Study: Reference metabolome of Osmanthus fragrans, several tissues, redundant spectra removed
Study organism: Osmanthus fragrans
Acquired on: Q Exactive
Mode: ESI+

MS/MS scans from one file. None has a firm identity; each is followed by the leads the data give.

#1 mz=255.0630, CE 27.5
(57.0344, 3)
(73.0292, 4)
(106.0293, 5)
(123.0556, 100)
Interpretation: Low-mass fragments fit 123.0556 C6H7N2O+. Ranked ion formulas (unconfirmed): C11H7N6O2+, score 0.10. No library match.

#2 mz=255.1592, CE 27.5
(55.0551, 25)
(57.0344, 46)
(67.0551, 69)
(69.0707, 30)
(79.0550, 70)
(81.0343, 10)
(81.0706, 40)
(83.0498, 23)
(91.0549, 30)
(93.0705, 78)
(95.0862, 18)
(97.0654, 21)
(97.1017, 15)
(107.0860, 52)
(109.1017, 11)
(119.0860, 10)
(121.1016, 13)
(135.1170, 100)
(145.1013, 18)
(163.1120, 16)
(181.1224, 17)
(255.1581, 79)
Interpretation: Precursor loses C6H10O4 to 109.1017. Low-mass fragments fit 163.1120 C11H15O+, 135.1170 C10H15+, 121.1016 C9H13+, 119.0860 C9H11+, 109.1017 C8H13+, 107.0860 C8H11+, 97.1017 C7H13+, 97.0654 C6H9O+, 95.0862 C7H11+, 93.0705 C7H9+, 91.0549 C7H7+, 83.0498 C5H7O+, 81.0706 C6H9+. Formula: undetermined. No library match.

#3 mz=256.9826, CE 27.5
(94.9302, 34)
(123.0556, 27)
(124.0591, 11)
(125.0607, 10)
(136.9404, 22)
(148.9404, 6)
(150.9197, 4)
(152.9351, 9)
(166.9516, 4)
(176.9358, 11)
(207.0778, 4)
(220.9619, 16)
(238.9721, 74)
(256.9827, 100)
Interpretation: Precursor loses H2O to 238.9721, 2 H2O to 220.9619, C6H10O5 to 94.9302. Formula: undetermined. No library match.

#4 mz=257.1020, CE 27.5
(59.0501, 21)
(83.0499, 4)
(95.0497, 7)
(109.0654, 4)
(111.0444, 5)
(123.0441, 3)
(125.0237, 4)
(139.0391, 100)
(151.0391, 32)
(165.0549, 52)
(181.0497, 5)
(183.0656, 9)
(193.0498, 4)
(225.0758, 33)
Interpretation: Ion C12H17O6+, likely [M+H]+ of C12H16O6; structure open. Confidence 0.86.
Assigned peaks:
  225.0758 C11H13O5+ loss of CH4O
  183.0656 C9H11O4+ loss of C3H6O2
  181.0497 C9H9O4+ loss of C3H8O2
  165.0549 C9H9O3+ loss of C3H8O3
  151.0391 C8H7O3+
  139.0391 C7H7O3+
  111.0444 C6H7O2+
  109.0654 C7H9O+
  95.0497 C6H7O+
  83.0499 C5H7O+
  59.0501 C3H7O+

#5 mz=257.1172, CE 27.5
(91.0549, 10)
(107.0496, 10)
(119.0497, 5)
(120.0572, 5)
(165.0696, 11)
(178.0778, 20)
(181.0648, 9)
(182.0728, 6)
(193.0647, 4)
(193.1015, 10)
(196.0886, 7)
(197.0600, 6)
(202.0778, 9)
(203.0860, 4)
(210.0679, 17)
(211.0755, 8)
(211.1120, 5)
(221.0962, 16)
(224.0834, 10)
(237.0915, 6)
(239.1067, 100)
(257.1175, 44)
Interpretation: Ion C16H17O3+, likely [M+H]+ of C16H16O3; structure open. Confidence 0.84.
Assigned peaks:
  257.1175 C16H17O3+ precursor
  239.1067 C16H15O2+ loss of H2O
  221.0962 C16H13O+ loss of 2 H2O
  211.1120 C15H15O+ loss of CH2O2
  211.0755 C14H11O2+ loss of C2H6O
  210.0679 C14H10O2+•
  203.0860 C16H11+ loss of 3 H2O
  197.0600 C13H9O2+ loss of C3H8O
  193.1015 C15H13+ loss of CH2O2 + H2O
  193.0647 C14H9O+ loss of C2H8O2
  181.0648 C13H9O+ loss of C3H8O2
  178.0778 C14H10+•
  165.0696 C13H9+ loss of C3H8O3
  119.0497 C8H7O+
  107.0496 C7H7O+
  91.0549 C7H7+

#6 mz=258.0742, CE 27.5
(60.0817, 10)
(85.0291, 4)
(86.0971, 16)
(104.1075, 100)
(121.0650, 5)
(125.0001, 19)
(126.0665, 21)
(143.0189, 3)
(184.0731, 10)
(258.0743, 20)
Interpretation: Precursor loses C2H2O3 to 184.0731. Low-mass fragments fit 126.0665 C5H8N3O+, 104.1075 C5H14NO+, 86.0971 C5H12N+. Ranked ion formulas (unconfirmed): C7H17NO7P+, score 0.39. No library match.

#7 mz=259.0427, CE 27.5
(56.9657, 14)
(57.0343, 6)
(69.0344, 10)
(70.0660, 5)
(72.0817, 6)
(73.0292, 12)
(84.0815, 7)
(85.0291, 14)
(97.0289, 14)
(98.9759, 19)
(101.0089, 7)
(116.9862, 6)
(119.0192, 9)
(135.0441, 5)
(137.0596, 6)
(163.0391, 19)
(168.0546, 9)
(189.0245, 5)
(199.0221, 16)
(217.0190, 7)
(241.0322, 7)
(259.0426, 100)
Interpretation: Precursor loses H2O to 241.0322, C2H4O2 to 199.0221. Low-mass fragments fit 97.0289 C5H5O2+, 85.0291 C4H5O2+. Formula: undetermined. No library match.

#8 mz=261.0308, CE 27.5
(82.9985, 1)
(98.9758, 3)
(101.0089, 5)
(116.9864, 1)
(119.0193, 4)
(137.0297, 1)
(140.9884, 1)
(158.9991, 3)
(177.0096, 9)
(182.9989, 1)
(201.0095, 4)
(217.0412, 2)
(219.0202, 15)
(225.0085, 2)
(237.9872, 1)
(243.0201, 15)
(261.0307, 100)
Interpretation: Precursor loses H2O to 243.0201, C2H2O to 219.0202, CO2 to 217.0412, C2H4O2 to 201.0095. Ranked ion formulas (unconfirmed): C10H10N2NaO3S+, score 0.17; C5H14N2O6PS+, score 0.13. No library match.

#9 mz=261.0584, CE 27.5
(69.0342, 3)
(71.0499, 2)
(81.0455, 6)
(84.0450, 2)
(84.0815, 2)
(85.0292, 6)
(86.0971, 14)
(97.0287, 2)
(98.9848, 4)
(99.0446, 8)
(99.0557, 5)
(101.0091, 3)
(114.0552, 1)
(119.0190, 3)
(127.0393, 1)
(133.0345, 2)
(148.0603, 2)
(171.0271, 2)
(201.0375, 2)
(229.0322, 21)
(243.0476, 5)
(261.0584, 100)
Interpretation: Precursor loses H2O to 243.0476, CH4O to 229.0322, C2H4O2 to 201.0375. Low-mass fragments fit 114.0552 C5H8NO2+, 99.0557 C4H7N2O+, 99.0446 C5H7O2+, 97.0287 C5H5O2+, 85.0292 C4H5O2+, 84.0450 C4H6NO+, 81.0455 C4H5N2+. Formula: undetermined. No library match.

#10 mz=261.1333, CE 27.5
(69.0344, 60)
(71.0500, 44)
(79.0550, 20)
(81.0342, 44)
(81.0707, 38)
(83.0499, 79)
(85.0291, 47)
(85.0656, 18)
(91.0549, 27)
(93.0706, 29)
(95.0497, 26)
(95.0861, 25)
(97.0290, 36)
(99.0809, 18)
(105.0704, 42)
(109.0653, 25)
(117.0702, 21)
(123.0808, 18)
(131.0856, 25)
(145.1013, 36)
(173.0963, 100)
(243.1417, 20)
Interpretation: Best ion formula, uncertain: C12H21O6+. Confidence 0.80.
Assigned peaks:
  145.1013 C11H13+
  131.0856 C10H11+
  123.0808 C8H11O+
  117.0702 C9H9+
  109.0653 C7H9O+
  105.0704 C8H9+
  99.0809 C6H11O+
  97.0290 C5H5O2+
  95.0861 C7H11+
  95.0497 C6H7O+
  93.0706 C7H9+
  91.0549 C7H7+
  85.0656 C5H9O+
  85.0291 C4H5O2+
  83.0499 C5H7O+
  81.0707 C6H9+
  81.0342 C5H5O+
  79.0550 C6H7+
  71.0500 C4H7O+
  69.0344 C4H5O+

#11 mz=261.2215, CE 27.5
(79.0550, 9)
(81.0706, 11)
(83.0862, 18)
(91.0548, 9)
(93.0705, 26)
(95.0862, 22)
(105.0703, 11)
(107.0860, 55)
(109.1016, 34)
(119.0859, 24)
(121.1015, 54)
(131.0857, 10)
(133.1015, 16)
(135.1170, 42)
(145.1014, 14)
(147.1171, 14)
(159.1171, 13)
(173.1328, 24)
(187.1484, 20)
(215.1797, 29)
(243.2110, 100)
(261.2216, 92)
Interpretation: A weak lead: FA 18:3, C18H30O2, [M+H-H2O]+. Confidence 0.53.
Assigned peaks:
  261.2216 C18H29O+ precursor
  243.2110 C18H27+ loss of H2O
  215.1797 C16H23+ loss of C2H6O
  187.1484 C14H19+ loss of C4H10O
  173.1328 C13H17+ loss of C5H12O
  159.1171 C12H15+
  147.1171 C11H15+
  145.1014 C11H13+
  135.1170 C10H15+
  133.1015 C10H13+
  131.0857 C10H11+
  121.1015 C9H13+
  119.0859 C9H11+
  109.1016 C8H13+
  107.0860 C8H11+
  105.0703 C8H9+
  95.0862 C7H11+
  93.0705 C7H9+
  91.0548 C7H7+
  83.0862 C6H11+
  81.0706 C6H9+
  79.0550 C6H7+

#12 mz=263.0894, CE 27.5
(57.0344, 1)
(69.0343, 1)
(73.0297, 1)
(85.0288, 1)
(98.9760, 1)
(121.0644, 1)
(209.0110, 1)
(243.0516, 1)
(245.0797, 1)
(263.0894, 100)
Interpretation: Best ion formula, uncertain: C12H16NaO5+. Confidence 0.69.
Assigned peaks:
  263.0894 C12H16NaO5+ precursor
  245.0797 C12H14NaO4+ loss of H2O
  121.0644 C8H9O+
  85.0288 C4H5O2+
  69.0343 C4H5O+
  57.0344 C3H5O+

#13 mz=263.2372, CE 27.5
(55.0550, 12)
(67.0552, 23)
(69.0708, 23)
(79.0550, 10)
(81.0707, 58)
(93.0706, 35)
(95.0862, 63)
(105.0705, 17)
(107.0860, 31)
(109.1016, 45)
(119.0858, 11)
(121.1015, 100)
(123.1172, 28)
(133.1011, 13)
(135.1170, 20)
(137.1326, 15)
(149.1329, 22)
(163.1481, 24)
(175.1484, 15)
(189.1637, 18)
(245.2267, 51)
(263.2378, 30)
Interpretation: The ion is C18H31O+. Confidence 1.00.
Assigned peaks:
  263.2378 C18H31O+ precursor
  245.2267 C18H29+ loss of H2O
  189.1637 C14H21+ loss of C4H10O
  175.1484 C13H19+ loss of C5H12O
  163.1481 C12H19+
  149.1329 C11H17+
  137.1326 C10H17+
  135.1170 C10H15+
  133.1011 C10H13+
  123.1172 C9H15+
  121.1015 C9H13+
  119.0858 C9H11+
  109.1016 C8H13+
  107.0860 C8H11+
  105.0705 C8H9+
  95.0862 C7H11+
  93.0706 C7H9+
  81.0707 C6H9+
  79.0550 C6H7+
  69.0708 C5H9+
  67.0552 C5H7+
  55.0550 C4H7+

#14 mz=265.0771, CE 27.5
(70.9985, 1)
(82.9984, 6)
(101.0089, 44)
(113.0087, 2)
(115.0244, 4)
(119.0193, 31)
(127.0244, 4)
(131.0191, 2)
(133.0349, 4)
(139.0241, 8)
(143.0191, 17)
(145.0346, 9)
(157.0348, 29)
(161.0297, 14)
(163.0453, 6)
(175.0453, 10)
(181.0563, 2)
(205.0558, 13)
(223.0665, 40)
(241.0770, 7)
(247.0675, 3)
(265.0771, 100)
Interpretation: Precursor loses C2H2O to 223.0665, C2H4O2 to 205.0558, C6H10O4 to 119.0193. Formula: undetermined. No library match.

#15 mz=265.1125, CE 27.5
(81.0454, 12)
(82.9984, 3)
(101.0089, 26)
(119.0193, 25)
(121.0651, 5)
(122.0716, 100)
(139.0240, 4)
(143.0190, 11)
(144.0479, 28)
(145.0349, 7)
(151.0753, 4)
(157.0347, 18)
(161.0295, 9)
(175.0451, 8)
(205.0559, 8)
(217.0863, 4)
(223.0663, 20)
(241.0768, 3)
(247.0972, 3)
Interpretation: Best ion formula, uncertain: C12H17N4OS+. Confidence 0.86.
Assigned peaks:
  223.0663 C9H11N4OS+ loss of C3H6
  144.0479 C6H10NOS+
  122.0716 C6H8N3+
  121.0651 C8H9O+
  81.0454 C4H5N2+
